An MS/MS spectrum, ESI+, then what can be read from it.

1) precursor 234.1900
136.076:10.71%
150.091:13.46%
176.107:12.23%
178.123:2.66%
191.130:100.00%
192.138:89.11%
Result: No formula scored well. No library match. Retention time: 5.5 min.

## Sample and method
Source given for the study: environmental samples
Instrument: Q Exactive
Preparation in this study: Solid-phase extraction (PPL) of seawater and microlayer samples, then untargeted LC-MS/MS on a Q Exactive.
Extract: solid-phase extraction (PPL)
Material: filter
Setting: seaspray mesocosm
Dataset: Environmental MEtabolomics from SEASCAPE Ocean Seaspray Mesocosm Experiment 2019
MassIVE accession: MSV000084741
